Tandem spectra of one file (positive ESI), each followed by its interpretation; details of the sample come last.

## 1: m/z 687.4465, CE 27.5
x:67.0550 rel:11 assignment:C5H7+
x:69.0707 rel:3
x:79.0548 rel:3
x:81.0705 rel:12 assignment:C6H9+
x:93.0700 rel:3
x:95.0860 rel:9 assignment:C7H11+
x:109.1016 rel:5 assignment:C8H13+
x:121.1012 rel:3
x:139.0393 rel:3
x:147.0438 rel:4
x:153.0181 rel:10 assignment:C7H5O4+
x:179.0334 rel:2
x:205.0492 rel:3
x:215.9626 rel:3
x:301.1430 rel:2
x:303.1600 rel:3
x:317.1743 rel:2
x:383.2198 rel:23
x:401.2321 rel:100 assignment:C24H33O5+
x:401.2768 rel:3
x:511.8858 rel:2
x:669.4359 rel:27 assignment:C40H61O8+ (loss of H2O)
x:687.4413 rel:14 assignment:C40H63O9+ (precursor)
Annotation: Tentative composition C40H63O9+. Confidence 0.56.

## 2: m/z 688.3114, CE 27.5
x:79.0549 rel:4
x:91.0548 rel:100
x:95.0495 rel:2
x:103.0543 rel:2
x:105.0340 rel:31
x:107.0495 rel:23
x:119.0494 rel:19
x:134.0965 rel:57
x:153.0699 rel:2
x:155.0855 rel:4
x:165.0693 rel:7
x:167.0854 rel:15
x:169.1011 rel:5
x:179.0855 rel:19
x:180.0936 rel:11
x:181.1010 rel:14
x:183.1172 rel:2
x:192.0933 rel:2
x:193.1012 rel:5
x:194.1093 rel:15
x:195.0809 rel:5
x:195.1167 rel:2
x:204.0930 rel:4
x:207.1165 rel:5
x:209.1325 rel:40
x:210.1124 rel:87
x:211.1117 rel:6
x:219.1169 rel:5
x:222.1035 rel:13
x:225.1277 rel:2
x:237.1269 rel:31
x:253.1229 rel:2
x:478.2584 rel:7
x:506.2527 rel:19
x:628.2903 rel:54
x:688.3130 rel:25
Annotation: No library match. Ranked ion formulas (unconfirmed): C39H46NO10+ (97% of fragment height). If right, neutral C39H45NO10, [M+H]+. Under C39H46NO10+: fragment formulas: 628.2903 C37H42NO8+, 506.2527 C30H36NO6+, 478.2584 C29H36NO5+, 237.1269 C17H17O+, 219.1169 C17H15+, 211.1117 C15H15O+, 210.1124 C11H16NO3+, 209.1325 C16H17+, 207.1165 C16H15+, 195.0809 C14H11O+, 193.1012 C15H13+, 181.1010 C14H13+, 179.0855 C14H11+, 169.1011 C13H13+, 167.0854 C13H11+, 165.0693 C13H9+, 155.0855 C12H11+, 134.0965 C9H12N+, 119.0494 C8H7O+, 107.0495 C7H7O+, 105.0340 C7H5O+, 91.0548 C7H7+. Neutral losses: C2H4O2 to 628.2903.

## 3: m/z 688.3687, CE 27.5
x:103.0546 rel:11 assignment:C8H7+
x:107.0493 rel:26 assignment:C7H7O+
x:118.9039 rel:3
x:123.0442 rel:4
x:131.0490 rel:38 assignment:C9H7O+
x:134.0965 rel:100 assignment:C9H12N+
x:149.0594 rel:5 assignment:C9H9O2+
x:149.0838 rel:4
x:150.0915 rel:13 assignment:C9H12NO+
x:194.1178 rel:42 assignment:C11H16NO2+
x:209.1336 rel:4
x:243.7661 rel:3
x:244.1182 rel:11 assignment:C11H18NO5+
x:451.1624 rel:2
x:508.3067 rel:4
x:580.3234 rel:14 assignment:C31H48O10+•
x:628.3469 rel:26 assignment:C35H50NO9+ (loss of C2H4O2)
x:688.3655 rel:17 assignment:C37H54NO11+ (precursor)
Annotation: Likely formula C37H53NO11 ([M+H]+, ion C37H54NO11+). Confidence 0.73.

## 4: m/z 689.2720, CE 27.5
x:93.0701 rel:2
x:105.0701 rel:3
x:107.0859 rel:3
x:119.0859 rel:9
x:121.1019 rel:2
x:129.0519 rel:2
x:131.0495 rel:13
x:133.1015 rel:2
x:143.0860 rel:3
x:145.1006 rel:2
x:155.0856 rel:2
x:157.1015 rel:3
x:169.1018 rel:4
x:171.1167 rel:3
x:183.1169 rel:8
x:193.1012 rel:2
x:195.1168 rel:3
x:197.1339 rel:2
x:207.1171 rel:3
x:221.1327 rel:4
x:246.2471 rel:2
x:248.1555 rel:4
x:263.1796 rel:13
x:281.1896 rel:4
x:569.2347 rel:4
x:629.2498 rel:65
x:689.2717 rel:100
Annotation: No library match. Ranked ion formulas (unconfirmed): C40H42NaO9+ (93% of fragment height). Neutral losses: C2H4O2 to 629.2498. Low-mass fragments fit 169.1018 C13H13+, 157.1015 C12H13+, 119.0859 C9H11+.

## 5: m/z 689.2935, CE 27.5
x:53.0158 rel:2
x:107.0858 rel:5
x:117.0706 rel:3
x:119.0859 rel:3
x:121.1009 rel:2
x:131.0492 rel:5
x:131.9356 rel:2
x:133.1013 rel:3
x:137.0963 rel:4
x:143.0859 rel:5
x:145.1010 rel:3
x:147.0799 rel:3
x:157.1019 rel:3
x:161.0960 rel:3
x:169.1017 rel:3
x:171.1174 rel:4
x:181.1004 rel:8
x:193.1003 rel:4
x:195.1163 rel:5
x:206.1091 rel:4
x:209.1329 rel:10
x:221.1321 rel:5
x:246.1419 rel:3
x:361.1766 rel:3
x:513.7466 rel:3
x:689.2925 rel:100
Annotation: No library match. No formula scored well. Low-mass fragments fit 171.1174 C13H15+, 169.1017 C13H13+, 161.0960 C11H13O+, 145.1010 C11H13+, 143.0859 C11H11+, 137.0963 C9H13O+, 133.1013 C10H13+, 121.1009 C9H13+, 119.0859 C9H11+, 107.0858 C8H11+.

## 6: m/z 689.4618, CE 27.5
x:55.0551 rel:8 assignment:C4H7+
x:67.0552 rel:15 assignment:C5H7+
x:69.0706 rel:10 assignment:C5H9+
x:79.0548 rel:3
x:81.0704 rel:11 assignment:C6H9+
x:83.0861 rel:4
x:93.0706 rel:4
x:95.0860 rel:10 assignment:C7H11+
x:97.1020 rel:3
x:107.0858 rel:4
x:109.1013 rel:8 assignment:C8H13+
x:121.1013 rel:5 assignment:C9H13+
x:135.1162 rel:3
x:139.0388 rel:4
x:153.0181 rel:21 assignment:C7H5O4+
x:179.0339 rel:3
x:205.0494 rel:15 assignment:C11H9O4+
x:231.0647 rel:4
x:275.1279 rel:3
x:289.1443 rel:7 assignment:C17H21O4+
x:301.1443 rel:4 assignment:C18H21O4+
x:303.1595 rel:12 assignment:C18H23O4+
x:315.1590 rel:12 assignment:C19H23O4+
x:317.1745 rel:12 assignment:C19H25O4+
x:329.1742 rel:9 assignment:C20H25O4+
x:331.1903 rel:4
x:343.1910 rel:7 assignment:C21H27O4+
x:373.2340 rel:3
x:383.2224 rel:17 assignment:C24H31O4+
x:385.2368 rel:100 assignment:C24H33O4+
x:401.2313 rel:61
x:403.1972 rel:4
x:403.2480 rel:84 assignment:C24H35O5+
x:653.4412 rel:34 assignment:C40H61O7+ (loss of 2 H2O)
x:671.4525 rel:31 assignment:C40H63O8+ (loss of H2O)
x:689.4619 rel:17 assignment:C40H65O9+ (precursor)
Annotation: Tentative composition C40H65O9+. Confidence 0.86.

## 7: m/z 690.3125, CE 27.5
x:95.0498 rel:14 assignment:C6H7O+
x:105.0340 rel:100 assignment:C7H5O+
x:105.0704 rel:11 assignment:C8H9+
x:121.0649 rel:4 assignment:C8H9O+
x:131.0855 rel:7 assignment:C10H11+
x:133.0648 rel:13 assignment:C9H9O+
x:133.1013 rel:4 assignment:C10H13+
x:143.0858 rel:4 assignment:C11H11+
x:155.0856 rel:9 assignment:C12H11+
x:157.1014 rel:4 assignment:C12H13+
x:159.0803 rel:4 assignment:C11H11O+
x:169.1012 rel:10 assignment:C13H13+
x:171.0804 rel:8 assignment:C12H11O+
x:171.1167 rel:8 assignment:C13H15+
x:183.1171 rel:11 assignment:C14H15+
x:195.1164 rel:16 assignment:C15H15+
x:197.0961 rel:4 assignment:C14H13O+
x:199.1123 rel:11 assignment:C14H15O+
x:207.1169 rel:9 assignment:C16H15+
x:211.1112 rel:14 assignment:C15H15O+
x:213.1271 rel:4 assignment:C15H17O+
x:223.1120 rel:8 assignment:C16H15O+
x:225.1278 rel:14 assignment:C16H17O+
x:227.1065 rel:13 assignment:C15H15O2+
x:247.1481 rel:7 assignment:C19H19+
x:251.1446 rel:4
x:253.1226 rel:12 assignment:C17H17O2+
x:265.1590 rel:19 assignment:C19H21O+
x:271.1325 rel:7 assignment:C17H19O3+
x:293.1533 rel:22 assignment:C20H21O2+
x:311.1635 rel:25 assignment:C20H23O3+
x:353.1743 rel:6 assignment:C22H25O4+
x:371.1852 rel:13 assignment:C22H27O5+
x:535.2338 rel:7
x:553.2417 rel:15
x:595.2523 rel:8
Annotation: Likely formula C35H44O13 ([M+NH4]+, ion C35H48NO13+). Confidence 0.84.

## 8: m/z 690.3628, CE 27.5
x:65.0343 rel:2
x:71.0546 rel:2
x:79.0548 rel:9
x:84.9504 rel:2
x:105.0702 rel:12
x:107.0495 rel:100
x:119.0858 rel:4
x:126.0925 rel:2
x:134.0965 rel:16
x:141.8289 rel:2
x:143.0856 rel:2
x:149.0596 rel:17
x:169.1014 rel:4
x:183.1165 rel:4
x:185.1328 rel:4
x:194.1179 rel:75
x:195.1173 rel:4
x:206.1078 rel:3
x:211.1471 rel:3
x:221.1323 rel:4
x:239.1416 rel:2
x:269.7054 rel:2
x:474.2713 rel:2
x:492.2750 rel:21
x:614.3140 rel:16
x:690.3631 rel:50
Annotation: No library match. No formula scored well. Low-mass fragments fit 134.0965 C9H12N+, 107.0495 C7H7O+, 105.0702 C8H9+.

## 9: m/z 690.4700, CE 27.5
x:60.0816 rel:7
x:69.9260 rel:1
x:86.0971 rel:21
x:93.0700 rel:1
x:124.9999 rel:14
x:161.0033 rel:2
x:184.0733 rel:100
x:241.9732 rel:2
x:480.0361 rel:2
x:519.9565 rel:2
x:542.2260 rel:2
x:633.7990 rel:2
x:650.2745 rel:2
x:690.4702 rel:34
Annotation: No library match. Ranked ion formulas (unconfirmed): C36H69NO9P+ (46% of fragment height).

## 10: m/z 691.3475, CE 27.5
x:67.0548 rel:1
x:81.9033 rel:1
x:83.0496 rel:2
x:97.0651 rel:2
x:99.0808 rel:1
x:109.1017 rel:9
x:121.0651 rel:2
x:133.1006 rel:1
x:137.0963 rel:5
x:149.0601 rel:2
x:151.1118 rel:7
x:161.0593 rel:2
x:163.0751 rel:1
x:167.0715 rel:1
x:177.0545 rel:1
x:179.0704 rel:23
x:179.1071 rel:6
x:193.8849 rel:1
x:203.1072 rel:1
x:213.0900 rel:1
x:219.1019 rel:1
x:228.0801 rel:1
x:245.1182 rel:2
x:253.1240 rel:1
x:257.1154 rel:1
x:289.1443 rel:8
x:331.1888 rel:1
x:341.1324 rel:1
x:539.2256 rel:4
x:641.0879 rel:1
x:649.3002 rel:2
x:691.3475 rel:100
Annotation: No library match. No formula scored well. Neutral losses: C3H6 to 649.3002. Low-mass fragments fit 151.1118 C10H15O+, 137.0963 C9H13O+, 121.0651 C8H9O+, 109.1017 C8H13+, 99.0808 C6H11O+, 97.0651 C6H9O+, 83.0496 C5H7O+.

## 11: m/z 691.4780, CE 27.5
x:67.0550 rel:68 assignment:C5H7+
x:69.0707 rel:6 assignment:C5H9+
x:79.0551 rel:17 assignment:C6H7+
x:81.0707 rel:74 assignment:C6H9+
x:83.0862 rel:9 assignment:C6H11+
x:91.0545 rel:9 assignment:C7H7+
x:93.0703 rel:25 assignment:C7H9+
x:95.0860 rel:86 assignment:C7H11+
x:97.0650 rel:7 assignment:C6H9O+
x:105.0699 rel:9 assignment:C8H9+
x:107.0859 rel:28 assignment:C8H11+
x:109.1015 rel:37 assignment:C8H13+
x:119.0853 rel:10 assignment:C9H11+
x:121.1017 rel:37 assignment:C9H13+
x:123.1172 rel:17 assignment:C9H15+
x:127.0388 rel:32 assignment:C6H7O3+
x:133.1012 rel:21 assignment:C10H13+
x:135.1169 rel:22 assignment:C10H15+
x:139.0390 rel:38 assignment:C7H7O3+
x:147.1167 rel:6 assignment:C11H15+
x:149.1326 rel:8 assignment:C11H17+
x:153.0182 rel:100 assignment:C7H5O4+
x:181.0484 rel:6
x:215.1788 rel:6 assignment:C16H23+
x:233.1904 rel:7 assignment:C16H25O+
x:251.2008 rel:23 assignment:C16H27O2+
x:279.2312 rel:17 assignment:C18H31O2+
x:297.2423 rel:22 assignment:C18H33O3+
x:315.2516 rel:6
x:359.2199 rel:30
x:377.2321 rel:71 assignment:C22H33O5+
x:541.5618 rel:5
x:565.4404 rel:5
x:655.4538 rel:10
x:673.4709 rel:15
x:691.4702 rel:23
Annotation: Tentative composition C40H67O9+. Confidence 0.84.

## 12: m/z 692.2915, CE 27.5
x:73.0291 rel:9 assignment:C3H5O2+
x:79.0551 rel:9 assignment:C6H7+
x:91.0547 rel:10 assignment:C7H7+
x:93.0703 rel:26 assignment:C7H9+
x:95.0494 rel:7 assignment:C6H7O+
x:105.0702 rel:23 assignment:C8H9+
x:107.0493 rel:7 assignment:C7H7O+
x:109.0650 rel:6 assignment:C7H9O+
x:119.0857 rel:77 assignment:C9H11+
x:121.0653 rel:37 assignment:C8H9O+
x:121.1018 rel:36 assignment:C9H13+
x:123.0440 rel:7 assignment:C7H7O2+
x:133.0649 rel:31 assignment:C9H9O+
x:147.0804 rel:100 assignment:C10H11O+
x:148.0883 rel:19 assignment:C10H12O+•
x:149.0597 rel:49 assignment:C9H9O2+
x:149.0961 rel:28 assignment:C10H13O+
x:159.0805 rel:22 assignment:C11H11O+
x:161.0586 rel:6
x:165.0909 rel:17 assignment:C10H13O2+
x:167.0708 rel:8 assignment:C9H11O3+
x:175.1116 rel:6 assignment:C12H15O+
x:177.0548 rel:26 assignment:C10H9O3+
x:177.0916 rel:18 assignment:C11H13O2+
x:203.1078 rel:7 assignment:C13H15O2+
x:225.1276 rel:7 assignment:C16H17O+
x:251.1442 rel:8 assignment:C18H19O+
x:271.1312 rel:6
x:297.1477 rel:7
x:325.1419 rel:45
x:327.1575 rel:8
x:343.1536 rel:78 assignment:C20H23O5+
x:385.1640 rel:61 assignment:C22H25O6+
x:387.1797 rel:7 assignment:C22H27O6+
x:403.1759 rel:25 assignment:C22H27O7+
x:421.1860 rel:32 assignment:C22H29O8+
Annotation: Likely formula C34H42O14 ([M+NH4]+, ion C34H46NO14+). Confidence 0.80.

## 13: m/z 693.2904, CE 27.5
x:53.0394 rel:3
x:95.0496 rel:10 assignment:C6H7O+
x:105.0339 rel:100 assignment:C7H5O+
x:105.0703 rel:3
x:155.0856 rel:2
x:169.1011 rel:3
x:180.0938 rel:2
x:181.1015 rel:8 assignment:C14H13+
x:183.1169 rel:6 assignment:C14H15+
x:192.0936 rel:5
x:193.1010 rel:5 assignment:C15H13+
x:195.1171 rel:10 assignment:C15H15+
x:197.0962 rel:5 assignment:C14H13O+
x:199.1113 rel:5 assignment:C14H15O+
x:207.1166 rel:10 assignment:C16H15+
x:209.0962 rel:9 assignment:C15H13O+
x:211.1118 rel:8 assignment:C15H15O+
x:217.1012 rel:2
x:220.0895 rel:11
x:223.1125 rel:12 assignment:C16H15O+
x:225.1272 rel:9 assignment:C16H17O+
x:232.1236 rel:3
x:233.0959 rel:2
x:235.1114 rel:14 assignment:C17H15O+
x:237.1640 rel:3
x:247.1483 rel:6 assignment:C19H19+
x:251.1062 rel:2
x:253.1223 rel:8 assignment:C17H17O2+
x:260.1195 rel:14 assignment:C19H16O+•
x:265.1580 rel:9 assignment:C19H21O+
x:275.1427 rel:9 assignment:C20H19O+
x:283.1698 rel:3
x:293.1532 rel:15 assignment:C20H21O2+
x:311.1641 rel:14 assignment:C20H23O3+
x:313.1432 rel:2
x:375.1598 rel:2
Annotation: [M+H]+ of C38H44O12; a weak lead is CC(=O)OC1CC2OCC2(OC(C)=O)C2C(OC(=O)c3ccccc3)C3(C(C)(C)O)CC(O)C(C)=C3C(O)C(OC(=O)c3ccccc3)C12C or something close to it. Confidence 0.51.
Ranked candidates for C38H44O12 [M+H]+: CC(=O)OC1CC2OCC2(OC(C)=O)C2C(OC(=O)c3ccccc3)C3(C(C)(C)O)CC(O)C(C)=C3C(O)C(OC(=O)c3ccccc3)C12C (0.10); something else (0.90)

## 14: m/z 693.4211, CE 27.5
x:67.0550 rel:32 assignment:C5H7+
x:79.0549 rel:46 assignment:C6H7+
x:81.0705 rel:38 assignment:C6H9+
x:91.0549 rel:18 assignment:C7H7+
x:93.0705 rel:59 assignment:C7H9+
x:95.0860 rel:37 assignment:C7H11+
x:107.0859 rel:20 assignment:C8H11+
x:119.0865 rel:17 assignment:C9H11+
x:121.1013 rel:31 assignment:C9H13+
x:127.0388 rel:9 assignment:C6H7O3+
x:135.1174 rel:13 assignment:C10H15+
x:147.1169 rel:16 assignment:C11H15+
x:171.1173 rel:11 assignment:C13H15+
x:184.0733 rel:11 assignment:C9H12O4+•
x:281.1737 rel:13
x:307.2296 rel:9
x:316.2662 rel:8
x:513.3572 rel:100 assignment:C32H49O5+ (loss of C6H12O6)
x:528.1375 rel:9
Annotation: Tentative composition C38H61O11+. Confidence 0.59.

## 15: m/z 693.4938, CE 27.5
x:55.0551 rel:6 assignment:C4H7+
x:67.0551 rel:36 assignment:C5H7+
x:69.0706 rel:18 assignment:C5H9+
x:79.0549 rel:15 assignment:C6H7+
x:81.0705 rel:48 assignment:C6H9+
x:83.0861 rel:19 assignment:C6H11+
x:93.0704 rel:23 assignment:C7H9+
x:95.0861 rel:38 assignment:C7H11+
x:97.1015 rel:15 assignment:C7H13+
x:105.0701 rel:7 assignment:C8H9+
x:107.0859 rel:14 assignment:C8H11+
x:109.1017 rel:19 assignment:C8H13+
x:111.1170 rel:5 assignment:C8H15+
x:119.0857 rel:5 assignment:C9H11+
x:121.1013 rel:14 assignment:C9H13+
x:123.1171 rel:5 assignment:C9H15+
x:127.0392 rel:100 assignment:C6H7O3+
x:133.1014 rel:6 assignment:C10H13+
x:135.1169 rel:13 assignment:C10H15+
x:139.0391 rel:29 assignment:C7H7O3+
x:147.1175 rel:5 assignment:C11H15+
x:153.0183 rel:57 assignment:C7H5O4+
x:161.1322 rel:4 assignment:C12H17+
x:165.0549 rel:4
x:181.0497 rel:3
x:235.2064 rel:3
x:261.2222 rel:3
x:279.2320 rel:14 assignment:C18H31O2+
x:297.2432 rel:22 assignment:C18H33O3+
x:361.2379 rel:11 assignment:C22H33O4+
x:379.2477 rel:33 assignment:C22H35O5+
x:423.2748 rel:7 assignment:C24H39O6+
x:513.3561 rel:18
x:567.4584 rel:5
x:675.4848 rel:6 assignment:C40H67O8+ (loss of H2O)
x:693.4935 rel:6 assignment:C40H69O9+ (precursor)
Annotation: Likely formula C40H68O9 ([M+H]+, ion C40H69O9+). Confidence 0.74.

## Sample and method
Source given for the study: Taxus wallichiana var. chinensis
Acquired on: Q Exactive
Data set: Reference metabolome of Taxus wallichiana var. chinensis, several tissues, redundant spectra removed
